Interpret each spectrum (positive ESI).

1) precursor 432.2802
Abundant [above 40% of base peak] at m/z 415.254 [C18H39O10+ (loss of NH3)] / 89.058 [C4H9O2+ (piece *CCOCCO)] / 432.282 [precursor].
Less abundant [10-40%] at m/z 133.085 [C6H13O3+ (piece *CCOCCOCCO)] / 416.257 / 221.136 [C10H21O5+ (piece *CCOCCOCCOCCOCCO)].
Low abundance [below 10%] at m/z 371.231 / 134.090 / 131.068 / 177.108 / 175.098 / 417.261 / 327.208 / 150.091 / 95.086 / 281.087 / 135.091 / 230.084.
Annotation: [M+NH4]+ of C18H38O10, probably Nonaethylene glycol, OCCOCCOCCOCCOCCOCCOCCOCCOCCO. Likely class: Organooxygen compounds. (p = 0.84). It comes off at 2.6 min.
Structure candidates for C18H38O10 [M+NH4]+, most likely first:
Nonaethylene glycol, OCCOCCOCCOCCOCCOCCOCCOCCOCCO (0.84)
not listed (0.16)

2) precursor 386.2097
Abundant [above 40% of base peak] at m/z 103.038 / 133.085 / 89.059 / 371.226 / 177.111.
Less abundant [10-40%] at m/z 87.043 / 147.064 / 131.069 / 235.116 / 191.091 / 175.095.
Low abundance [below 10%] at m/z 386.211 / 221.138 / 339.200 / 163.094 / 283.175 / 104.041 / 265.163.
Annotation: Probably not a sample metabolite as such: magnesium adduct ion, MgC13H34N2O9+. (p = 0.74). It comes off at 2.5 min.

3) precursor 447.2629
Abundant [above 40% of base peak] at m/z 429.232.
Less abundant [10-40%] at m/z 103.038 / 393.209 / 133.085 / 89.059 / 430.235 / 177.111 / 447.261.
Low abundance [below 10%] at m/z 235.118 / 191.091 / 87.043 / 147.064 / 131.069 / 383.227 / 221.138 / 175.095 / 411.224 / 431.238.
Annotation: By mass alone: 103.038 C4H7O3+, 89.059 C4H9O2+, 87.043 C4H7O2+. Commonly read as 89.059 (polyethylene glycol unit), though other structures fit. No confident formula. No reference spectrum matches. It comes off at 2.6 min.

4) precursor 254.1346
Abundant [above 40% of base peak] at m/z 103.037 [C4H7O3+] / 133.086 [C6H13O3+] / 207.120 / 89.059 [C4H9O2+].
Less abundant [10-40%] at m/z 239.148 / 121.083 / 235.119 / 131.070 [C6H11O3+] / 87.042 / 147.067 / 103.075 [C5H11O2+].
Low abundance [below 10%] at m/z 156.024 / 195.125 / 210.088 / 93.068 / 77.057 / 185.013 / 151.074 [C9H11O2+].
Annotation: Best ion formula, uncertain: C11H21NNaO4+. This ion alone may not settle the call. (p = 0.70). It comes off at 1.8 min.

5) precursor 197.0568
Abundant [above 40% of base peak] at m/z 197.057 [precursor] / 168.054.
Less abundant [10-40%] at m/z 146.042 / 126.044 / 115.007 / 167.037.
Low abundance [below 10%] at m/z 139.049 / 155.046 [C9H8NaO+ (loss of C2H2O)] / 169.062 [C10H10NaO+ (loss of CO)] / 117.039 / 108.035 / 97.991 / 133.031 / 104.028 / 140.031 / 181.146 / 125.950 / 170.945.
Annotation: Best ion formula, uncertain: C11H10NaO2+. This ion alone may not settle the call. (p = 0.77). It comes off at 2.4 min.

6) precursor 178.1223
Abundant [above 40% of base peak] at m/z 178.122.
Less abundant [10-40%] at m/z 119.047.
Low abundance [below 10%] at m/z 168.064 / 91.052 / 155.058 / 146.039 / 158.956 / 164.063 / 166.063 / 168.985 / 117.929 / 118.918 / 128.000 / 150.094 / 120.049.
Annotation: Composition C11H16NO+; not identified further. This scan alone may not settle the call. It comes off at 1.9 min.

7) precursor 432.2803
Abundant [above 40% of base peak] at m/z 415.253 [C18H39O10+ (loss of NH3)].
Less abundant [10-40%] at m/z 89.059 [C4H9O2+ (piece *CCOCCO)] / 133.084 [C6H13O3+ (piece *CCOCCOCCO)] / 432.280 [precursor] / 177.111 [C8H17O4+ (piece *CCOCCOCCOCCO)] / 416.257.
Low abundance [below 10%] at m/z 221.138 [C10H21O5+ (piece *CCOCCOCCOCCOCCO)] / 134.088 / 371.225 / 265.163 / 327.200 / 309.191 / 417.262.
Annotation: [M+NH4]+ of C18H38O10, probably Nonaethylene glycol, OCCOCCOCCOCCOCCOCCOCCOCCOCCO. (p = 0.87). It comes off at 2.6 min.
Structure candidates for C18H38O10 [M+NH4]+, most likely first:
Nonaethylene glycol, OCCOCCOCCOCCOCCOCCOCCOCCOCCO (0.87)
not listed (0.13)

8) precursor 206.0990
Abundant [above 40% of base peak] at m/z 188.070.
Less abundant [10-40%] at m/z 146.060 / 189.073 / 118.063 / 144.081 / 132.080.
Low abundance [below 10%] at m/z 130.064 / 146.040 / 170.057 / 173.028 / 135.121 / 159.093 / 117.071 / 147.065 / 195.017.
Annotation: By mass alone: 144.081 C10H10N+, 132.080 C9H10N+, 130.064 C9H8N+. No confident formula. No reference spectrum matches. It comes off at 1.5 min.

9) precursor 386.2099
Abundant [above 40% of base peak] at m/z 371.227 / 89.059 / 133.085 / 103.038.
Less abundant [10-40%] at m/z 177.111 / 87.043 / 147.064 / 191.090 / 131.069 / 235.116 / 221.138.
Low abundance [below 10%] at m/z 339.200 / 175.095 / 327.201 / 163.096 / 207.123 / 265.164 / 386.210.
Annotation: Probably not a sample metabolite as such: magnesium adduct ion, MgC13H34N2O9+. (p = 0.74). It comes off at 2.5 min.

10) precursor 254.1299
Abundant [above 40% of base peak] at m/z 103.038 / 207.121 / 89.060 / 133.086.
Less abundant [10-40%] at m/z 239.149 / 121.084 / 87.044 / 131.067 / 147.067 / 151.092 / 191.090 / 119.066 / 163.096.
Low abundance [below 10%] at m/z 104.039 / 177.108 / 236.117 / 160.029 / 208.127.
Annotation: No confident formula. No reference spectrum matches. It comes off at 1.8 min.

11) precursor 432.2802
Abundant [above 40% of base peak] at m/z 415.253 [C18H39O10+ (loss of NH3)].
Less abundant [10-40%] at m/z 133.085 [C6H13O3+ (piece *CCOCCOCCO)] / 432.280 [precursor] / 89.059 [C4H9O2+ (piece *CCOCCO)] / 416.257 / 177.111 [C8H17O4+ (piece *CCOCCOCCOCCO)].
Low abundance [below 10%] at m/z 221.137 [C10H21O5+ (piece *CCOCCOCCOCCOCCO)] / 265.163 / 371.229 / 227.104 / 417.259 / 327.199 / 134.089.
Annotation: [M+NH4]+ of C18H38O10, probably Nonaethylene glycol, OCCOCCOCCOCCOCCOCCOCCOCCOCCO. (p = 0.87). It comes off at 2.6 min.
Structure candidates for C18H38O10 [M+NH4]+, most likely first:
Nonaethylene glycol, OCCOCCOCCOCCOCCOCCOCCOCCOCCO (0.87)
not listed (0.13)

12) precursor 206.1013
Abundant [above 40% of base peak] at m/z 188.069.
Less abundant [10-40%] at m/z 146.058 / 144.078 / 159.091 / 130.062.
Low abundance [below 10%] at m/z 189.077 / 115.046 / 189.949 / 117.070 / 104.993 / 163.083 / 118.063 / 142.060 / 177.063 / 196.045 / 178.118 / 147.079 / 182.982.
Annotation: [M+H]+ of C11H12N2O2; best candidate, uncertain: Tryptophan, NC(Cc1c[nH]c2ccccc12)C(=O)O. The selected precursor is its M+1 isotope peak. (p = 0.54). It comes off at 1.6 min.

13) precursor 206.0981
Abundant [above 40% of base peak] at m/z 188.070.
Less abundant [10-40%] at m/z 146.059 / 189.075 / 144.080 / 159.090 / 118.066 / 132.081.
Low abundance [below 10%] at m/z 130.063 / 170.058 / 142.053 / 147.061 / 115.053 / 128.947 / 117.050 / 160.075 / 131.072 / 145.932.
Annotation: By mass alone: 144.080 C10H10N+, 132.081 C9H10N+. No confident formula. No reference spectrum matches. It comes off at 1.5 min.

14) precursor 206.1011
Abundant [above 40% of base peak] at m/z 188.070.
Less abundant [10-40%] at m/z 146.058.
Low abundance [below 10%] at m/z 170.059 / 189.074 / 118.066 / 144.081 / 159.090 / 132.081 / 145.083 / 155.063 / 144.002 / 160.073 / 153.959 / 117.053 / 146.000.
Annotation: By mass alone: 144.081 C10H10N+, 132.081 C9H10N+. No confident formula. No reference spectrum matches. It comes off at 1.5 min.

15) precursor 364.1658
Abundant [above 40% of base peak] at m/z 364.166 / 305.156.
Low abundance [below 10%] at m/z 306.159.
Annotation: Composition C21H22N3O3+; not identified further. This scan alone may not settle the call. It comes off at 2.4 min.

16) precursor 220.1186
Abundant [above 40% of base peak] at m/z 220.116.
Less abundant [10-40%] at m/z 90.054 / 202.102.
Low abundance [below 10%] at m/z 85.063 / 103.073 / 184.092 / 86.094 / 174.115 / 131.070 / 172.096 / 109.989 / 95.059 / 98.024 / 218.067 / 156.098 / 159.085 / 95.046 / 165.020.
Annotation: Composition C9H18NO5+; not identified further. This scan alone may not settle the call. It comes off at 0.8 min.

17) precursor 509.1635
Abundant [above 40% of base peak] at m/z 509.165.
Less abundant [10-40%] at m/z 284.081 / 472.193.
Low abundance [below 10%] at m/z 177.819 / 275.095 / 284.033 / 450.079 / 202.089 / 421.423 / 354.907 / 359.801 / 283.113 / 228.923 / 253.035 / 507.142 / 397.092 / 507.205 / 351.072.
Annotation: Best ion formula, uncertain: C22H30NaO12+. This scan alone may not settle the call. It comes off at 2.3 min.

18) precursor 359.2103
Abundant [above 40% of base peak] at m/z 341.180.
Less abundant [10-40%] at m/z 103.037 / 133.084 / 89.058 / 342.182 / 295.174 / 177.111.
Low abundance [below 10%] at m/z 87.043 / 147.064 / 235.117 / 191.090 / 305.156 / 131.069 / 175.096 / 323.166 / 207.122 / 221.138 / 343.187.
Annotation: Probably not a sample metabolite as such: magnesium adduct ion, MgC17H35O4S+. (p = 0.81). It comes off at 2.4 min.

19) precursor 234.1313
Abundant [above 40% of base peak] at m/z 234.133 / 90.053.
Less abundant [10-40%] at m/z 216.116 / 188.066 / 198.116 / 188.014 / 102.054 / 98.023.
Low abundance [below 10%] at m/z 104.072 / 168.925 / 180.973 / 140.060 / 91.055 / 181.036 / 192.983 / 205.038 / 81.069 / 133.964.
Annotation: Best ion formula, uncertain: C10H20NO5+. This scan alone may not settle the call. It comes off at 1.9 min.

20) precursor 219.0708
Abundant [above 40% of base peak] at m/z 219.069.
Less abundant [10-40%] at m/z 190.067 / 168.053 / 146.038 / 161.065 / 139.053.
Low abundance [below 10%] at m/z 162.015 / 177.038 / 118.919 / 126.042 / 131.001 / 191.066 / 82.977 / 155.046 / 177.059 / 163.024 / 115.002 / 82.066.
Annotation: Precursor loses C2H2O to 177.059. No confident formula. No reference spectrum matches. It comes off at 2.6 min.

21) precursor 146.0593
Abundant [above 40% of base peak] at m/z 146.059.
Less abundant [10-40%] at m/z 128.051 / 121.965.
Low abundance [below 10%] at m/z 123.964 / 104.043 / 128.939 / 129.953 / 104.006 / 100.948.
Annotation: Best ion formula, uncertain: C9H8NO+. It comes off at 1.0 min.

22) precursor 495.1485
Abundant [above 40% of base peak] at m/z 495.146 [precursor].
Low abundance [below 10%] at m/z 330.033 / 492.213 / 277.070 / 303.002 / 415.882 / 442.441 / 384.159 / 453.940 / 402.471 / 439.092 / 450.745 / 380.150 / 282.163 / 393.152 [C16H26KN4O5+] / 400.107 [C14H23KN3O8+ (loss of C5H5NO)] / 142.081 / 240.092.
Annotation: Best ion formula, uncertain: C19H28KN4O9+. This ion alone may not settle the call. (p = 0.74). It comes off at 2.3 min.

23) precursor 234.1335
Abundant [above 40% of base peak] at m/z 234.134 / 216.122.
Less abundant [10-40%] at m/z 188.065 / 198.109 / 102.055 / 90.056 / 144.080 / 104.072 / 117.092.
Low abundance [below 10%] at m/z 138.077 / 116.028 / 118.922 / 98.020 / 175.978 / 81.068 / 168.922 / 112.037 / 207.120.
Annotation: Ion C10H20NO5+, likely [M+H]+ of C10H19NO5; structure open. It comes off at 1.9 min.

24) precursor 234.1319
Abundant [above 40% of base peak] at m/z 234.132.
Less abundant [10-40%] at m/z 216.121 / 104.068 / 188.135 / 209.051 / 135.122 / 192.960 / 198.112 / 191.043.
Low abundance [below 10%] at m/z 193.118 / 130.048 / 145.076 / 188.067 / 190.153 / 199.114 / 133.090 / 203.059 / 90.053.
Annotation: Composition C10H20NO5+; not identified further. This scan alone may not settle the call. It comes off at 1.9 min.

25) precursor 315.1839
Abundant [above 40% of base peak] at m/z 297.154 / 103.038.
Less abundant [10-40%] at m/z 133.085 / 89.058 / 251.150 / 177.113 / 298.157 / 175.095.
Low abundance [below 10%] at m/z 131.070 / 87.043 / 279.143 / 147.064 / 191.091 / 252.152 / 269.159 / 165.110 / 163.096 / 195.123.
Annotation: Probably not a sample metabolite as such: magnesium adduct ion, MgC15H31O3S+. (p = 0.50). It comes off at 2.2 min.

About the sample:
Species: Homo sapiens
Instrument: maXis
Study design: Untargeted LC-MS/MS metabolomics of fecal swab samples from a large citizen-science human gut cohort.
Material: feces
Extract: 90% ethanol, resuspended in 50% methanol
Clinical group: unhealthy (not otherwise specified)
Data set: AmericanGut3K dataset
MassIVE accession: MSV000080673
